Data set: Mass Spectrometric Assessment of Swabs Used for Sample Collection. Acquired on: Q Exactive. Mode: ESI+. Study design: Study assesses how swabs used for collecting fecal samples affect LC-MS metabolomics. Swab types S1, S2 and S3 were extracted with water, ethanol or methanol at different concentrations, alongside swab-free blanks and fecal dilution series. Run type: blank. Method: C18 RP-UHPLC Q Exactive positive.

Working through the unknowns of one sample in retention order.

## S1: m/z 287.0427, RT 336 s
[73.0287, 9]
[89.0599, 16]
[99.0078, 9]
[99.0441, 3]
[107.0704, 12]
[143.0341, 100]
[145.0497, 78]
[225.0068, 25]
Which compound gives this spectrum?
C8H15O9S+; most likely C8H14O9S as [M+H]+. No structure assigned. Confidence 0.71.
Structure candidates for C8H14O9S [M+H]+, most likely first: 4-[2-(2-hydroxyethoxy)ethoxy]-4-oxo-3-sulfobutanoic acid, O=C(O)CC(C(=O)OCCOCCO)S(=O)(=O)O: 34% | 4-[2-(2-hydroxyethoxy)ethoxy]-4-oxo-2-sulfobutanoic acid, O=C(CC(C(=O)O)S(=O)(=O)O)OCCOCCO: 22% | not listed: 44%
Peak formulas, by exact mass: 73.0287 C3H5O2+ | 89.0599 C4H9O2+ | 99.0078 C4H3O3+ | 107.0704 C4H11O3+ | 143.0341 C6H7O4+ | 145.0497 C6H9O4+ | 225.0068 C6H9O7S+ loss of C2H6O2

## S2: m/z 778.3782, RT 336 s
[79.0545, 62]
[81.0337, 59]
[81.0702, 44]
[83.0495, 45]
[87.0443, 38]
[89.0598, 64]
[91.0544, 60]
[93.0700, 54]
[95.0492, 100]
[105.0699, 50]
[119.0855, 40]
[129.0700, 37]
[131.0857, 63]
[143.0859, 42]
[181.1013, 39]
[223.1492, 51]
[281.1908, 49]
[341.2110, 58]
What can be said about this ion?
Fragments with one fitting formula: 143.0859 C11H11+, 131.0857 C10H11+, 129.0700 C10H9+, 119.0855 C9H11+, 105.0699 C8H9+, 95.0492 C6H7O+, 93.0700 C7H9+, 91.0544 C7H7+, 89.0598 C4H9O2+, 87.0443 C4H7O2+, 83.0495 C5H7O+, 81.0702 C6H9+, 81.0337 C5H5O+, 79.0545 C6H7+. Possible markers: 91.0544 (benzyl or tropylium), 89.0598 (polyethylene glycol unit). No confident formula. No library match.

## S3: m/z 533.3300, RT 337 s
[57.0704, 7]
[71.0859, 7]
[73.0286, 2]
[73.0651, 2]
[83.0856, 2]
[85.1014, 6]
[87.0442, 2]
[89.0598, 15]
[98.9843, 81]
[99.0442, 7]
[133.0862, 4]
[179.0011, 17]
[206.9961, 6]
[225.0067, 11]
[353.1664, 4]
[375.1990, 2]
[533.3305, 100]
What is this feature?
Fragments with one fitting formula: 99.0442 C5H7O2+, 89.0598 C4H9O2+, 85.1014 C6H13+, 71.0859 C5H11+, 57.0704 C4H9+. Possible markers: 89.0598 (polyethylene glycol unit). No confident formula. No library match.

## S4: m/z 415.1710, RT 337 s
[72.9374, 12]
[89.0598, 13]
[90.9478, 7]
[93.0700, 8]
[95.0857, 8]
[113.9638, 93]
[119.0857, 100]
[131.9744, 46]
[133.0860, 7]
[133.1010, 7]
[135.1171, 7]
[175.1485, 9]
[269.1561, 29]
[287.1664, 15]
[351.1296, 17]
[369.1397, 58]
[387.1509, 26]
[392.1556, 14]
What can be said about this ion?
Fragments with one fitting formula: 135.1171 C10H15+, 119.0857 C9H11+, 95.0857 C7H11+, 93.0700 C7H9+, 89.0598 C4H9O2+. No confident formula. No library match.

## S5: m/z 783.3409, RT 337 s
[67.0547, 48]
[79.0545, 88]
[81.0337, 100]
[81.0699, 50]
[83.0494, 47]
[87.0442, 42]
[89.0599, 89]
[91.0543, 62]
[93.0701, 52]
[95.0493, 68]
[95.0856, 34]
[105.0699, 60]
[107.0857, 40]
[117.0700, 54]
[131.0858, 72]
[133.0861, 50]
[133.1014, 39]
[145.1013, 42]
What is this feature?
Fragments with one fitting formula: 145.1013 C11H13+, 131.0858 C10H11+, 117.0700 C9H9+, 107.0857 C8H11+, 105.0699 C8H9+, 95.0856 C7H11+, 95.0493 C6H7O+, 93.0701 C7H9+, 91.0543 C7H7+, 89.0599 C4H9O2+, 87.0442 C4H7O2+, 83.0494 C5H7O+, 81.0699 C6H9+, 81.0337 C5H5O+, 79.0545 C6H7+, 67.0547 C5H7+. Possible markers: 91.0543 (benzyl or tropylium), 89.0599 (polyethylene glycol unit). No confident formula. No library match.

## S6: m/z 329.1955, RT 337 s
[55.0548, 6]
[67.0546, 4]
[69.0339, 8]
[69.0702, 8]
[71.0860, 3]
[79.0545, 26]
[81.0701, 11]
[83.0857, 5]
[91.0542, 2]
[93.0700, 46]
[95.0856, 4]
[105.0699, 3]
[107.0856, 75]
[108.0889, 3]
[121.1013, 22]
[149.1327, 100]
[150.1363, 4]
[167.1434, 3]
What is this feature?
C17H29O6+; most likely C17H28O6 as [M+H]+. No structure assigned. Confidence 0.88.
Peak formulas, by exact mass: 55.0548 C4H7+ | 69.0339 C4H5O+ | 69.0702 C5H9+ | 79.0545 C6H7+ | 81.0701 C6H9+ | 83.0857 C6H11+ | 93.0700 C7H9+ | 95.0856 C7H11+ | 107.0856 C8H11+ | 121.1013 C9H13+ | 149.1327 C11H17+

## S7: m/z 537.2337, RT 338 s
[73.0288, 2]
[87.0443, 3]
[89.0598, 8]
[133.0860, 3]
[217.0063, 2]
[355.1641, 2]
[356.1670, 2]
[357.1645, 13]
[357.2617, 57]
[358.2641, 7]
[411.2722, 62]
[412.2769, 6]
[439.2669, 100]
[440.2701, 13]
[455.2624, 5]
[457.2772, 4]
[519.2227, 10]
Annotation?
C22H42NaO11S+; most likely C22H42O11S as [M+Na]+. No structure assigned. Confidence 0.75.
Structure candidates for C22H42O11S [M+Na]+, most likely first: CCCCCCCCCCOCCOCCOCCOCCOC(=O)CC(C(=O)O)S(=O)(=O)O (in silico): 10% | CCCCCCCCCCOCCOCCOCCOCCOC(=O)C(CC(=O)O)S(=O)(=O)O (in silico): 6% | O=C(CC(C(=O)O)S(=O)(=O)O)OCCCCCCCCCCCCOCCOCCOCCO: 4% | not listed: 80%
Peak formulas, by exact mass: 89.0598 C4H9O2+ | 357.2617 C18H38NaO5+ | 411.2722 C21H40NaO6+ | 439.2669 C22H40NaO7+ loss of H2O4S | 455.2624 C22H40NaO8+ loss of H2O3S | 519.2227 C22H40NaO10S+ loss of H2O

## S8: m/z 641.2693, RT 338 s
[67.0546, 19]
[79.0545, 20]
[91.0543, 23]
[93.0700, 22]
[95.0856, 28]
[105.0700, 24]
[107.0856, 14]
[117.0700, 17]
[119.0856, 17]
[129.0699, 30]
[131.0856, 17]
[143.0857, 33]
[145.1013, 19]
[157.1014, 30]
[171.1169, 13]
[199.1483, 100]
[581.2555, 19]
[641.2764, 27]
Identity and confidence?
Fragments with one fitting formula: 171.1169 C13H15+, 157.1014 C12H13+, 145.1013 C11H13+, 143.0857 C11H11+, 131.0856 C10H11+, 129.0699 C10H9+, 119.0856 C9H11+, 117.0700 C9H9+, 107.0856 C8H11+, 105.0700 C8H9+, 95.0856 C7H11+, 93.0700 C7H9+, 91.0543 C7H7+, 79.0545 C6H7+, 67.0546 C5H7+. Possible markers: 91.0543 (benzyl or tropylium). Formula candidates: C29H47NaO12P+ 0.09. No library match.

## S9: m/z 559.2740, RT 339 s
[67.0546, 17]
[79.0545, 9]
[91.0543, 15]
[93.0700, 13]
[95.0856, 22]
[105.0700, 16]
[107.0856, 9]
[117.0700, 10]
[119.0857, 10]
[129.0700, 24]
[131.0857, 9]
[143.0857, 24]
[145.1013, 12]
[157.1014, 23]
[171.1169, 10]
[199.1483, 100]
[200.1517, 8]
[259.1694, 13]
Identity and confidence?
Ion formula probably C27H43O12+. Confidence 0.70.
Peak formulas, by exact mass: 67.0546 C5H7+ | 79.0545 C6H7+ | 91.0543 C7H7+ | 93.0700 C7H9+ | 95.0856 C7H11+ | 105.0700 C8H9+ | 107.0856 C8H11+ | 117.0700 C9H9+ | 119.0857 C9H11+ | 129.0700 C10H9+ | 131.0857 C10H11+ | 143.0857 C11H11+ | 145.1013 C11H13+ | 157.1014 C12H13+ | 171.1169 C13H15+ | 199.1483 C15H19+ | 259.1694 C17H23O2+

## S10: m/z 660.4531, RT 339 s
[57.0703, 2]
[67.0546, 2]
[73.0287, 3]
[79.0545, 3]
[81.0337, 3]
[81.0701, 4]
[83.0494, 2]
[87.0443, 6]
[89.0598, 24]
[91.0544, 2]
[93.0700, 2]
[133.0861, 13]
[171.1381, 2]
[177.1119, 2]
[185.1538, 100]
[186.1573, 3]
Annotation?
Likely CCCCCCCCC(=O)OCCOCCOCCOCCOCCOCCOCCOCCOCCOCCOCCO (C31H62O13, [M+NH4]+). Confidence 0.71.
Structure candidates for C31H62O13 [M+NH4]+, most likely first: CCCCCCCCC(=O)OCCOCCOCCOCCOCCOCCOCCOCCOCCOCCOCCO: 71% | not listed: 29%
Peak formulas, by exact mass: 87.0443 C4H7O2+ | 89.0598 C4H9O2+ from *CCOCCO | 185.1538 C11H21O2+ from *CCOC(=O)CCCCCCCC

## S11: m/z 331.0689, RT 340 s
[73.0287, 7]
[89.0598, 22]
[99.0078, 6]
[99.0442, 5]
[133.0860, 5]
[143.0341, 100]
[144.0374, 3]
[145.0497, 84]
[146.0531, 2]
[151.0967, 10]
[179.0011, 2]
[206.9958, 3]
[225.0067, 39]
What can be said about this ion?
C10H19O10S+; most likely C10H18O10S as [M+H]+. No structure assigned. Confidence 0.89.
Structure candidates for C10H18O10S [M+H]+, most likely first: O=C(CC(C(=O)O)S(=O)(=O)O)OCCOCCOCCO: 31% | O=C(O)CC(C(=O)OCCOCCOCCO)S(=O)(=O)O (in silico): 13% | not listed: 56%
Peak formulas, by exact mass: 73.0287 C3H5O2+ | 89.0598 C4H9O2+ | 99.0078 C4H3O3+ | 99.0442 C5H7O2+ | 143.0341 C6H7O4+ | 145.0497 C6H9O4+ | 151.0967 C6H15O4+ | 225.0067 C6H9O7S+

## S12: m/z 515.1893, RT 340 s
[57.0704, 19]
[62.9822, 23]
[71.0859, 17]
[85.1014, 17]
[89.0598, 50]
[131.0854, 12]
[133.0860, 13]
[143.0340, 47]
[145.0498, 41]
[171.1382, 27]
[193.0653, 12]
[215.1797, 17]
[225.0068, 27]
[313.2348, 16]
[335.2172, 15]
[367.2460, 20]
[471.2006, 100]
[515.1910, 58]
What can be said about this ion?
Neutral losses: CO2 to 471.2006. Fragments with one fitting formula: 171.1382 C10H19O2+, 145.0498 C6H9O4+, 143.0340 C6H7O4+, 131.0854 C10H11+, 89.0598 C4H9O2+, 85.1014 C6H13+, 71.0859 C5H11+, 57.0704 C4H9+. Possible markers: 89.0598 (polyethylene glycol unit). No confident formula. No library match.

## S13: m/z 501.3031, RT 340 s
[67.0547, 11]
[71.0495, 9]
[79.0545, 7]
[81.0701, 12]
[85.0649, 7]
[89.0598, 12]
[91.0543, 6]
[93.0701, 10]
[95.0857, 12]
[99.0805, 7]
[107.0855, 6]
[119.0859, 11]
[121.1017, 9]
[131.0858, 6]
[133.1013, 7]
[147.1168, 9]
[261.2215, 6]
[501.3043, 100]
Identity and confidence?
Fragments with one fitting formula: 147.1168 C11H15+, 131.0858 C10H11+, 121.1017 C9H13+, 119.0859 C9H11+, 107.0855 C8H11+, 99.0805 C6H11O+, 95.0857 C7H11+, 93.0701 C7H9+, 91.0543 C7H7+, 89.0598 C4H9O2+, 85.0649 C5H9O+, 81.0701 C6H9+, 79.0545 C6H7+, 71.0495 C4H7O+, 67.0547 C5H7+. Possible markers: 91.0543 (benzyl or tropylium), 89.0598 (polyethylene glycol unit). No confident formula. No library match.

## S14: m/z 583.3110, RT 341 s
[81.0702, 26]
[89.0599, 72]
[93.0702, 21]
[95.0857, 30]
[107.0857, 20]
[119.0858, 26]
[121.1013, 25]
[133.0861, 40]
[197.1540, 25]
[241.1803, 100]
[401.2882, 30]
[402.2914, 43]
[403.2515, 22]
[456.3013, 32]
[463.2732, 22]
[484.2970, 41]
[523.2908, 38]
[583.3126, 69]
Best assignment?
Ion formula probably C30H47O11+. Another ion of the same compound would help confirm this. Confidence 0.53.
Peak formulas, by exact mass: 81.0702 C6H9+ | 89.0599 C4H9O2+ | 93.0702 C7H9+ | 95.0857 C7H11+ | 107.0857 C8H11+ | 119.0858 C9H11+ | 121.1013 C9H13+ | 197.1540 C12H21O2+ | 241.1803 C14H25O3+ | 402.2914 C29H38O+• | 523.2908 C28H43O9+ loss of C2H4O2 | 583.3126 C30H47O11+ (precursor)

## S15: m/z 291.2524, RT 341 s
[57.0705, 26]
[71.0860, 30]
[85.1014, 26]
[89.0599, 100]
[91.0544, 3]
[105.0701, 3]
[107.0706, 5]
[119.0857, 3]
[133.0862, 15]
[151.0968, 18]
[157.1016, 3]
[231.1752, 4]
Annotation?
Tentatively 2-[2-(2-decoxyethoxy)ethoxy]ethanol, CCCCCCCCCCOCCOCCOCCO or a related isomer (C16H34O4, [M+H]+). Class: Organooxygen compounds. Confidence 0.52.
Structure candidates for C16H34O4 [M+H]+, most likely first: 2-[2-(2-decoxyethoxy)ethoxy]ethanol, CCCCCCCCCCOCCOCCOCCO: 33% | 2-[2-(2-decan-2-yloxyethoxy)ethoxy]ethanol, CCCCCCCCC(C)OCCOCCOCCO: 4% | not listed: 63%
Peak formulas, by exact mass: 57.0705 C4H9+ | 71.0860 C5H11+ | 85.1014 C6H13+ | 107.0706 C4H11O3+ | 151.0968 C6H15O4+

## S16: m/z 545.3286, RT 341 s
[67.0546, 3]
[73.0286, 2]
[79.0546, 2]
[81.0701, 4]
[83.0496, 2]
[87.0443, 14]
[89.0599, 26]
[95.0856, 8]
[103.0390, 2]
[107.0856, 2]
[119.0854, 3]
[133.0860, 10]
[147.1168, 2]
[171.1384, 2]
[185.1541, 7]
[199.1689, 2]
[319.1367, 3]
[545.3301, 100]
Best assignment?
Fragments with one fitting formula: 171.1384 C10H19O2+, 147.1168 C11H15+, 119.0854 C9H11+, 107.0856 C8H11+, 103.0390 C4H7O3+, 95.0856 C7H11+, 89.0599 C4H9O2+, 87.0443 C4H7O2+, 83.0496 C5H7O+, 81.0701 C6H9+, 79.0546 C6H7+, 73.0286 C3H5O2+, 67.0546 C5H7+. Possible markers: 89.0599 (polyethylene glycol unit). No confident formula. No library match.

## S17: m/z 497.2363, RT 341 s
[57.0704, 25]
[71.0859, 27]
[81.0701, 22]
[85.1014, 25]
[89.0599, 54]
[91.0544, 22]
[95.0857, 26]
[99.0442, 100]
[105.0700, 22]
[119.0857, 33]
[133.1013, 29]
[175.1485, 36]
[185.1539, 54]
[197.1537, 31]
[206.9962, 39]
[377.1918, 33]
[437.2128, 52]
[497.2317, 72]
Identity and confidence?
Fragments with one fitting formula: 119.0857 C9H11+, 105.0700 C8H9+, 99.0442 C5H7O2+, 95.0857 C7H11+, 91.0544 C7H7+, 89.0599 C4H9O2+, 85.1014 C6H13+, 81.0701 C6H9+, 71.0859 C5H11+, 57.0704 C4H9+. Possible markers: 91.0544 (benzyl or tropylium), 89.0599 (polyethylene glycol unit). No confident formula. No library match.

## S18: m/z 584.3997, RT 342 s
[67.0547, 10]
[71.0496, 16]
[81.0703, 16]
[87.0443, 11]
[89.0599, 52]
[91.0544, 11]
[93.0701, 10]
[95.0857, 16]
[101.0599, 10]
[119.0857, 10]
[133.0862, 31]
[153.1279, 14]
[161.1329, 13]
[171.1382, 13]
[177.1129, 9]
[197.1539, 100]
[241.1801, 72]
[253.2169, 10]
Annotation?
C28H58NO11+; most likely C28H54O11 as [M+NH4]+. No structure assigned. Confidence 0.70.
Structure candidates for C28H54O11 [M+NH4]+, most likely first: C=CCCCCCCCC(=O)OCCOCCOCCOCCOCCOCCOCCOCCOCCO (in silico): 15% | not listed: 85%
Peak formulas, by exact mass: 67.0547 C5H7+ | 71.0496 C4H7O+ | 81.0703 C6H9+ | 87.0443 C4H7O2+ | 89.0599 C4H9O2+ | 91.0544 C7H7+ | 93.0701 C7H9+ | 95.0857 C7H11+ | 101.0599 C5H9O2+ | 119.0857 C9H11+ | 153.1279 C10H17O+ | 161.1329 C12H17+ | 171.1382 C10H19O2+ | 197.1539 C12H21O2+ | 241.1801 C14H25O3+ | 253.2169 C16H29O2+

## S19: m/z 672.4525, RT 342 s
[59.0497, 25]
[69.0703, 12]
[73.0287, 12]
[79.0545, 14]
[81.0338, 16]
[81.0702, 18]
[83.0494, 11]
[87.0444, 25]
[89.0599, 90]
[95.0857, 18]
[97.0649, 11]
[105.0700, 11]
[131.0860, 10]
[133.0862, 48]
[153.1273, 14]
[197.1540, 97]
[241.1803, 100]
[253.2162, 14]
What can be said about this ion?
C32H66NO13+; most likely C32H62O13 as [M+NH4]+. No structure assigned. Confidence 0.78.
Peak formulas, by exact mass: 59.0497 C3H7O+ | 69.0703 C5H9+ | 73.0287 C3H5O2+ | 79.0545 C6H7+ | 81.0338 C5H5O+ | 81.0702 C6H9+ | 83.0494 C5H7O+ | 87.0444 C4H7O2+ | 89.0599 C4H9O2+ | 95.0857 C7H11+ | 97.0649 C6H9O+ | 105.0700 C8H9+ | 131.0860 C10H11+ | 153.1273 C10H17O+ | 197.1540 C12H21O2+ | 241.1803 C14H25O3+ | 253.2162 C16H29O2+

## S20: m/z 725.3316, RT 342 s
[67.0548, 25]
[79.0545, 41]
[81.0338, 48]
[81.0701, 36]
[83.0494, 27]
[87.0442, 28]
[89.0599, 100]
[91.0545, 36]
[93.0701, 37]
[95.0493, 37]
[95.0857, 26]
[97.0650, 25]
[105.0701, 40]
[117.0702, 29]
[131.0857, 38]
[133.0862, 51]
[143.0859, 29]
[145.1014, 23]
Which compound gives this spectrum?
Formula candidates: C43H49O10+ 0.50. Top candidate: [M+H]+ of C43H48O10. Assuming C43H49O10+: assigned ions: 145.1014 C11H13+, 143.0859 C11H11+, 131.0857 C10H11+, 117.0702 C9H9+, 105.0701 C8H9+, 97.0650 C6H9O+, 95.0857 C7H11+, 95.0493 C6H7O+, 93.0701 C7H9+, 91.0545 C7H7+, 87.0442 C4H7O2+, 83.0494 C5H7O+, 81.0701 C6H9+, 81.0338 C5H5O+, 79.0545 C6H7+, 67.0548 C5H7+. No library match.

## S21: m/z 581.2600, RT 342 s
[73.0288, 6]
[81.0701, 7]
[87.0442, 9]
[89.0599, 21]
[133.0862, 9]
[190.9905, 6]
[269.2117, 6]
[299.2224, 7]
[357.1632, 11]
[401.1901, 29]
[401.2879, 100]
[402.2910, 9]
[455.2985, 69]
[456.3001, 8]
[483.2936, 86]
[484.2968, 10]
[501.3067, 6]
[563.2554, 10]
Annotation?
C24H46NaO12S+; most likely C24H46O12S as [M+Na]+. No structure assigned. Confidence 0.78.
Peak formulas, by exact mass: 73.0288 C3H5O2+ | 81.0701 C6H9+ | 87.0442 C4H7O2+ | 89.0599 C4H9O2+ | 269.2117 C16H29O3+ | 299.2224 C17H31O4+ | 401.2879 C20H42NaO6+ | 455.2985 C23H44NaO7+ | 483.2936 C24H44NaO8+ loss of H2O4S

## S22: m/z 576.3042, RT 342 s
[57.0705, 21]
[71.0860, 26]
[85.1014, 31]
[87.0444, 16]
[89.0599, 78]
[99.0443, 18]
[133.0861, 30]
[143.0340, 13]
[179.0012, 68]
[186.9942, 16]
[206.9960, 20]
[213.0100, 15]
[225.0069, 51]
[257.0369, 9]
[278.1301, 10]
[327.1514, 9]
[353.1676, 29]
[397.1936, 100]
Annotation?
Ion formula probably C24H50NO12S+. Another ion of the same compound would help confirm this. Confidence 0.77.
Peak formulas, by exact mass: 57.0705 C4H9+ | 71.0860 C5H11+ | 85.1014 C6H13+ | 87.0444 C4H7O2+ | 89.0599 C4H9O2+ | 99.0443 C5H7O2+ | 143.0340 C6H7O4+ | 179.0012 C5H7O5S+ | 186.9942 C6H5NO4S+• | 206.9960 C6H7O6S+ | 213.0100 C8H7NO4S+• | 225.0069 C6H9O7S+ | 278.1301 C19H18O2+•

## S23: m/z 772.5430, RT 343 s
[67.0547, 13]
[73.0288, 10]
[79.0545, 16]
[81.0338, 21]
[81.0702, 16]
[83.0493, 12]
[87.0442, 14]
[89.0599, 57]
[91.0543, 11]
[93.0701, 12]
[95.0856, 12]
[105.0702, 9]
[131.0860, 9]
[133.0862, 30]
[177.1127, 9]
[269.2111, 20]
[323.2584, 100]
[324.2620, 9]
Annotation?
Ion formula probably C38H78NO14+. The call may need more than this one scan. Confidence 0.76.
Peak formulas, by exact mass: 67.0547 C5H7+ | 73.0288 C3H5O2+ | 79.0545 C6H7+ | 81.0338 C5H5O+ | 81.0702 C6H9+ | 83.0493 C5H7O+ | 87.0442 C4H7O2+ | 89.0599 C4H9O2+ | 91.0543 C7H7+ | 93.0701 C7H9+ | 95.0856 C7H11+ | 105.0702 C8H9+ | 131.0860 C10H11+ | 269.2111 C16H29O3+ | 323.2584 C20H35O3+

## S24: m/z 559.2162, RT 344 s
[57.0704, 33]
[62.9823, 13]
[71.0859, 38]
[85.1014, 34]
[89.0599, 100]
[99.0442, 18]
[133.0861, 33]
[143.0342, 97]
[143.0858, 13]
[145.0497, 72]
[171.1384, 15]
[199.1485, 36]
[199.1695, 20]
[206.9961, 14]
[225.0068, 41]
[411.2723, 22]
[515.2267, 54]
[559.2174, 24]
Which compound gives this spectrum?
Neutral losses: CO2 to 515.2267. Fragments with one fitting formula: 171.1384 C10H19O2+, 145.0497 C6H9O4+, 143.0858 C11H11+, 143.0342 C6H7O4+, 99.0442 C5H7O2+, 89.0599 C4H9O2+, 85.1014 C6H13+, 71.0859 C5H11+, 57.0704 C4H9+. Possible markers: 89.0599 (polyethylene glycol unit). No confident formula. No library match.

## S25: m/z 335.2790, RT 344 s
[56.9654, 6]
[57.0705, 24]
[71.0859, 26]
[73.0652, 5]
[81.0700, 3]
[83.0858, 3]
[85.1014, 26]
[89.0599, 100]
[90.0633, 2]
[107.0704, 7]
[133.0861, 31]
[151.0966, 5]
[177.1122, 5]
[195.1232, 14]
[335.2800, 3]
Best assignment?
Tentatively 2-[2-[2-(2-decoxyethoxy)ethoxy]ethoxy]ethanol, CCCCCCCCCCOCCOCCOCCOCCO or a related isomer (C18H38O5, [M+H]+). Confidence 0.70.
Structure candidates for C18H38O5 [M+H]+, most likely first: 2-[2-[2-(2-decoxyethoxy)ethoxy]ethoxy]ethanol, CCCCCCCCCCOCCOCCOCCOCCO: 70% | not listed: 30%
Peak formulas, by exact mass: 57.0705 C4H9+ | 71.0859 C5H11+ | 73.0652 C4H9O+ | 85.1014 C6H13+ | 107.0704 C4H11O3+ | 151.0966 C6H15O4+ | 195.1232 C8H19O5+ | 335.2800 C18H39O5+ (precursor)
